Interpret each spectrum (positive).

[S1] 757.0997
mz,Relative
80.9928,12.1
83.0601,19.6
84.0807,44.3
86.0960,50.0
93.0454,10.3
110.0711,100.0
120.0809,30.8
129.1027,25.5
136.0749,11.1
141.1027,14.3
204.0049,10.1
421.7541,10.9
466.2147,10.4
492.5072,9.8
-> Low-mass fragments fit 120.0809 C8H10N+, 110.0711 C5H8N3+, 86.0960 C5H12N+, 84.0807 C5H10N+, 83.0601 C4H7N2+. Often a marker: 120.0809 (phenylalanine immonium), 110.0711 (histidine immonium), 86.0960 (leucine or isoleucine immonium); isomers are possible. No formula scored well. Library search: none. The spectrum may be mixed. Elutes at 13.3 min. CE 50.

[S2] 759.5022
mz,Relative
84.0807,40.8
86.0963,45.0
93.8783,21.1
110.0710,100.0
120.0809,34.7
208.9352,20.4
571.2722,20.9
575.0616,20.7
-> Low-mass fragments fit 120.0809 C8H10N+, 110.0710 C5H8N3+, 86.0963 C5H12N+, 84.0807 C5H10N+. Often a marker: 120.0809 (phenylalanine immonium), 110.0710 (histidine immonium), 86.0963 (leucine or isoleucine immonium); isomers are possible. No formula scored well. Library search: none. Elutes at 13.3 min. CE 50.

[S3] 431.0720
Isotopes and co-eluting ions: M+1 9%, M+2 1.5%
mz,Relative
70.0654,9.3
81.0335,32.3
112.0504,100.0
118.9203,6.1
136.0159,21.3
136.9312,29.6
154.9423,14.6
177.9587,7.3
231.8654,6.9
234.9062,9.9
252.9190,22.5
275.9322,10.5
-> Tentative composition C11H21N4O10P2+. Elutes at 13.3 min. CE 50.
Chance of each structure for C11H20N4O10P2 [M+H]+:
  NCCOP(=O)(O)OP(=O)(O)OCC1OC(n2ccc(N)nc2=O)CC1O: 0.41
  CMP-2-aminoethylphosphonate, NCCP(=O)(O)OP(=O)(O)OCC1OC(n2ccc(N)nc2=O)C(O)C1O: 0.05
  not listed: 0.54
Assigned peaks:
  70.0654: C4H8N+
  81.0335: C5H5O+
  112.0504: C4H6N3O+
  136.0159: C3H7NO3P+

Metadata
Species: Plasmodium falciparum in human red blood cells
Instrument: Thermo Orbitrap Exploris 240
Time: 8 h
Material: red blood cells
Treatment: vehicle (DMSO)
Health: infected
Strain: PfD7-GFP
Sample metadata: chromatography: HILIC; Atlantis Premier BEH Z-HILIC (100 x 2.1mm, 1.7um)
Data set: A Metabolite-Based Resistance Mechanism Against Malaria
